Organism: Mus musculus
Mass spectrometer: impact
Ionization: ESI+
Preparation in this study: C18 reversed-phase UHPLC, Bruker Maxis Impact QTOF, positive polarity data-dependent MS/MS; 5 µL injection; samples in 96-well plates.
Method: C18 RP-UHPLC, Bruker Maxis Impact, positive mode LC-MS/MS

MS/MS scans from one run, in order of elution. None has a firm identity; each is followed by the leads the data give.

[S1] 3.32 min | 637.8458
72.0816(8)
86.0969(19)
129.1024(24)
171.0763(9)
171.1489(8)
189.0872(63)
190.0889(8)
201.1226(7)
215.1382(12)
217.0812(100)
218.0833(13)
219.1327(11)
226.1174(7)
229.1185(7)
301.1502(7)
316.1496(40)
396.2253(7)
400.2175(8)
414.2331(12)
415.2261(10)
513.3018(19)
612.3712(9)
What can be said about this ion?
By mass alone: 171.0763 C7H11N2O3+, 86.0969 C5H12N+. Often a marker: 86.0969 (leucine or isoleucine immonium); isomers are possible.

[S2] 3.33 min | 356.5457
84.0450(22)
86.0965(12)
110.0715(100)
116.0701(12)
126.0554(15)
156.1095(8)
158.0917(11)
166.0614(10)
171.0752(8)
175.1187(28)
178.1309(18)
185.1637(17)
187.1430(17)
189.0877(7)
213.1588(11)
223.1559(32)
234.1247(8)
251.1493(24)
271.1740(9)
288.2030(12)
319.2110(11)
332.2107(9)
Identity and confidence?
By mass alone: 126.0554 C6H8NO2+, 116.0701 C5H10NO2+, 86.0965 C5H12N+, 84.0450 C4H6NO+. Often a marker: 84.0450 (glutamate or glutamine fragment); isomers are possible.

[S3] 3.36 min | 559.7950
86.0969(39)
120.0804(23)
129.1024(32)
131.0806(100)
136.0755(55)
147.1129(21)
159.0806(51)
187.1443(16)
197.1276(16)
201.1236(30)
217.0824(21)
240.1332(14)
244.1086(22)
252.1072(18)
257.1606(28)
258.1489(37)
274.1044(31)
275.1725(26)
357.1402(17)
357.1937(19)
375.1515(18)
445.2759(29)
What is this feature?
By mass alone: 147.1129 C6H15N2O2+, 136.0755 C8H10NO+, 86.0969 C5H12N+. Often a marker: 136.0755 (tyrosine immonium), 86.0969 (leucine or isoleucine immonium); isomers are possible.

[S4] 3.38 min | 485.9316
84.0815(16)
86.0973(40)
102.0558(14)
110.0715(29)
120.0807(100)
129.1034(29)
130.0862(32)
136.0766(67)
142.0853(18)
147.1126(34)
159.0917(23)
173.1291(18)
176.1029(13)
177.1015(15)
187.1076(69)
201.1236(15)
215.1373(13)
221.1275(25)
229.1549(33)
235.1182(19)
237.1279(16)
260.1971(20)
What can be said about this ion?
By mass alone: 159.0917 C10H11N2+, 147.1126 C6H15N2O2+, 130.0862 C6H12NO2+. Often a marker: 159.0917 (tryptophan immonium); isomers are possible.

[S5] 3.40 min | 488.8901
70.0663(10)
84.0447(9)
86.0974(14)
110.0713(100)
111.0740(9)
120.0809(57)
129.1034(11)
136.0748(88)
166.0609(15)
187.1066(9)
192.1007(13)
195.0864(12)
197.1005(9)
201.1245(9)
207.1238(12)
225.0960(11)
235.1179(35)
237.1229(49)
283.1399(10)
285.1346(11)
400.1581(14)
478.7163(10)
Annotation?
By mass alone: 110.0713 C5H8N3+, 84.0447 C4H6NO+. Often a marker: 110.0713 (histidine immonium); isomers are possible.

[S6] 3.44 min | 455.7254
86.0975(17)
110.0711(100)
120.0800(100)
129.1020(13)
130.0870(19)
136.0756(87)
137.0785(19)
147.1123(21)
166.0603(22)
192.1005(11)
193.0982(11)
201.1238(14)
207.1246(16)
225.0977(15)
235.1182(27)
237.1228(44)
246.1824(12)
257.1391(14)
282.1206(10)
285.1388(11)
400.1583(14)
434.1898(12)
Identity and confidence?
By mass alone: 147.1123 C6H15N2O2+, 136.0756 C8H10NO+, 110.0711 C5H8N3+. Often a marker: 136.0756 (tyrosine immonium), 110.0711 (histidine immonium); isomers are possible.

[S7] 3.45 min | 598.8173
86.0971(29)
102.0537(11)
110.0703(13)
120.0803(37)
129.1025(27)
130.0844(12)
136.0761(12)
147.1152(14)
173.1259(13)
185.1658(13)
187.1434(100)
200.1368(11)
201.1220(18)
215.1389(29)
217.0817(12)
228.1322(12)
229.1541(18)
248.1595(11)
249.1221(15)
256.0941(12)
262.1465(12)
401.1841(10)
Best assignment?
By mass alone: 136.0761 C8H10NO+, 86.0971 C5H12N+. Often a marker: 86.0971 (leucine or isoleucine immonium); isomers are possible.

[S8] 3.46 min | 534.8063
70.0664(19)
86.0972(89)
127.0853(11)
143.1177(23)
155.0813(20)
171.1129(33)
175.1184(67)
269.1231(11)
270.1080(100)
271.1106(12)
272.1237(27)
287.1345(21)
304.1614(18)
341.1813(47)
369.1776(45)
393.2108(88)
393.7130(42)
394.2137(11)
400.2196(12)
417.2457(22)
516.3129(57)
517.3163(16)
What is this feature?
By mass alone: 171.1129 C8H15N2O2+, 155.0813 C7H11N2O2+, 143.1177 C7H15N2O+.

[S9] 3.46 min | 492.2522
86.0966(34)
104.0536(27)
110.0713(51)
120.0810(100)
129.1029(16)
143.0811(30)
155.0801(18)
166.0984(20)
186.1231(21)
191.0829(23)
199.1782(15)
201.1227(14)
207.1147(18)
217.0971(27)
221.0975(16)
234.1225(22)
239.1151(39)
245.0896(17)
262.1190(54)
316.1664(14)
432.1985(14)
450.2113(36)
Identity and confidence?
By mass alone: 143.0811 C6H11N2O2+, 110.0713 C5H8N3+, 86.0966 C5H12N+. Often a marker: 110.0713 (histidine immonium), 86.0966 (leucine or isoleucine immonium); isomers are possible.

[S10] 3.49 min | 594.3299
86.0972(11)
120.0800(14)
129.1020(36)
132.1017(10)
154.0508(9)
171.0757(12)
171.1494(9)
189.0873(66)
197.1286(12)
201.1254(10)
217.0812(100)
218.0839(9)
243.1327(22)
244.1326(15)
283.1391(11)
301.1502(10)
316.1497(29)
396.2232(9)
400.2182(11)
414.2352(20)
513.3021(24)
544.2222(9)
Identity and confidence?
By mass alone: 171.1494 C9H19N2O+, 171.0757 C7H11N2O3+, 132.1017 C6H14NO2+.

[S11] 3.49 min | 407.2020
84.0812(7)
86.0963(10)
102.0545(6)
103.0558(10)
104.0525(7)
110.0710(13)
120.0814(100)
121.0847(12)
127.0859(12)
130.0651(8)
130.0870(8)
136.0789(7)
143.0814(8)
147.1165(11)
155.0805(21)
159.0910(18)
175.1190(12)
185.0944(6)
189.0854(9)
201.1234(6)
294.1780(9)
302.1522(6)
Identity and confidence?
By mass alone: 159.0910 C10H11N2+, 147.1165 C11H15+, 143.0814 C6H11N2O2+, 130.0651 C9H8N+, 110.0710 C5H8N3+, 102.0545 C4H8NO2+, 86.0963 C5H12N+, 84.0812 C5H10N+. Often a marker: 159.0910 (tryptophan immonium); isomers are possible.

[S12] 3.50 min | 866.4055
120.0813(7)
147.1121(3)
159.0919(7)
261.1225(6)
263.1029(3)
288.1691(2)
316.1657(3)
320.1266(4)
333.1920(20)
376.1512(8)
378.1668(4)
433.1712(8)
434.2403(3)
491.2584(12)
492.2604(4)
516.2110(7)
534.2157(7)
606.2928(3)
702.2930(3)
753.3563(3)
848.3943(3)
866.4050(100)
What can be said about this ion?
Ion formula probably C41H56N9O12+.
Peak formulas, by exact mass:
147.1121 C6H15N2O2+
159.0919 C10H11N2+
261.1225 C14H17N2O3+
316.1657 C17H22N3O3+
534.2157 C19H32N7O11+
848.3943 C41H54N9O11+ loss of H2O
866.4050 precursor

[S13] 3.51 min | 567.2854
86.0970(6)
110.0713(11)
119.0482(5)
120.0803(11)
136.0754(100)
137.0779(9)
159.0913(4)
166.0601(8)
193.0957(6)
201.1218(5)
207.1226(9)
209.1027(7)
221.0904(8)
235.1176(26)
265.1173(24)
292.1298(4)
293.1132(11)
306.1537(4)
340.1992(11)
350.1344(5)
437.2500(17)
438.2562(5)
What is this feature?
By mass alone: 136.0754 C8H10NO+, 110.0713 C5H8N3+, 86.0970 C5H12N+. Often a marker: 136.0754 (tyrosine immonium); isomers are possible.

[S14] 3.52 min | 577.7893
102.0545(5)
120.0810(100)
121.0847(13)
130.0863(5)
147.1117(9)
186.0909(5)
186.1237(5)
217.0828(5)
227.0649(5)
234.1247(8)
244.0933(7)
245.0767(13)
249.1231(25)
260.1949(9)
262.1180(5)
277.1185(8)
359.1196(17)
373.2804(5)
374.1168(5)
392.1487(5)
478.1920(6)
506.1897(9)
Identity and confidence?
By mass alone: 130.0863 C6H12NO2+.

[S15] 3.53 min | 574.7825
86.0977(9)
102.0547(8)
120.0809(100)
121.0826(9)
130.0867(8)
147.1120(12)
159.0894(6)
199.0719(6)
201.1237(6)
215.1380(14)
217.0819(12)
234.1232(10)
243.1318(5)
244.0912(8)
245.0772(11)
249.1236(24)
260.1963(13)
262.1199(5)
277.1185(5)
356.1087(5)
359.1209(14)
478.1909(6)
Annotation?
By mass alone: 147.1120 C6H15N2O2+, 130.0867 C6H12NO2+, 102.0547 C4H8NO2+.

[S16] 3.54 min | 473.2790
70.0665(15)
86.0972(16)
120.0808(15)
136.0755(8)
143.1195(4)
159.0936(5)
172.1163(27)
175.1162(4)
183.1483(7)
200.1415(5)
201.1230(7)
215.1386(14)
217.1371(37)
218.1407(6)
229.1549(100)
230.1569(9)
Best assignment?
Ion C22H41N4O5S+, likely [M+H]+ of C22H40N4O5S; structure open.
Peak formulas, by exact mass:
86.0972 C5H12N+
136.0755 C8H10NO+
183.1483 C10H19N2O+
201.1230 C9H17N2O3+
215.1386 C10H19N2O3+
217.1371 C10H21N2OS+
229.1549 C11H21N2O3+

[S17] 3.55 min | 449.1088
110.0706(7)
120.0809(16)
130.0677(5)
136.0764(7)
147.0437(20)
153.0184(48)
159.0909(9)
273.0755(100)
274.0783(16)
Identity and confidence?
Mass differences fit C6H8O6 to 273.0755. By mass alone: 159.0909 C10H11N2+, 110.0706 C5H8N3+.

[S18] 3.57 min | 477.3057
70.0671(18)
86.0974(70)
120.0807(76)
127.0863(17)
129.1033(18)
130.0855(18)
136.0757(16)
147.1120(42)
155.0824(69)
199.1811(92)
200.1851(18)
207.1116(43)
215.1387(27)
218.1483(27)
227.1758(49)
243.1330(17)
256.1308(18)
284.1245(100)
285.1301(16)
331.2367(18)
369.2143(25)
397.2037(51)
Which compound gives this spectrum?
By mass alone: 147.1120 C6H15N2O2+, 136.0757 C8H10NO+, 127.0863 C6H11N2O+. Often a marker: 136.0757 (tyrosine immonium); isomers are possible.

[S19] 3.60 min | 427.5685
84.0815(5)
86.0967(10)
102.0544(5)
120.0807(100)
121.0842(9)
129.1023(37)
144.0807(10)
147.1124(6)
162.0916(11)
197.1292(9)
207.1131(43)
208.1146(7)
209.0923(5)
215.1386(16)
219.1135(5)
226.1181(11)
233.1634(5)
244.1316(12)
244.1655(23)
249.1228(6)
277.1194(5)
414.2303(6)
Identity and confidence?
By mass alone: 147.1124 C6H15N2O2+, 144.0807 C10H10N+, 102.0544 C4H8NO2+, 86.0967 C5H12N+.

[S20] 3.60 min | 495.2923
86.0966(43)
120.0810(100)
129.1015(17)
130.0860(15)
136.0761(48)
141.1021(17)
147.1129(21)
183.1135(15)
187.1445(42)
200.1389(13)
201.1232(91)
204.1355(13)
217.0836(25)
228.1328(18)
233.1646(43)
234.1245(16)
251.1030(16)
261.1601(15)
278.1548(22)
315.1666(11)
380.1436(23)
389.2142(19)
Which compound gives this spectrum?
By mass alone: 147.1129 C6H15N2O2+, 141.1021 C7H13N2O+, 136.0761 C8H10NO+, 130.0860 C6H12NO2+, 86.0966 C5H12N+. Often a marker: 136.0761 (tyrosine immonium), 86.0966 (leucine or isoleucine immonium); isomers are possible.

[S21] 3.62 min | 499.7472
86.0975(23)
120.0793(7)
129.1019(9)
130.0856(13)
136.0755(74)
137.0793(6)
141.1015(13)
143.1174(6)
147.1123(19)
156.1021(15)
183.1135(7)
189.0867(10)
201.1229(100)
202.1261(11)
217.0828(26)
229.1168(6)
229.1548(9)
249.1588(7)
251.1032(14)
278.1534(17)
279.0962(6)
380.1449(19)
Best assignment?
By mass alone: 156.1021 C8H14NO2+, 147.1123 C6H15N2O2+, 136.0755 C8H10NO+. Often a marker: 136.0755 (tyrosine immonium); isomers are possible.

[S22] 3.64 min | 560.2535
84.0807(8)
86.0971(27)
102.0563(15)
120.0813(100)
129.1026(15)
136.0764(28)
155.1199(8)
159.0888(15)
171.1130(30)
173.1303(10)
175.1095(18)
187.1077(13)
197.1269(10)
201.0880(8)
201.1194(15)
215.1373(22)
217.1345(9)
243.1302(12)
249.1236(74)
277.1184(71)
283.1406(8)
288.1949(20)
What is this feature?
By mass alone: 171.1130 C8H15N2O2+, 86.0971 C5H12N+, 84.0807 C5H10N+. Often a marker: 86.0971 (leucine or isoleucine immonium); isomers are possible.
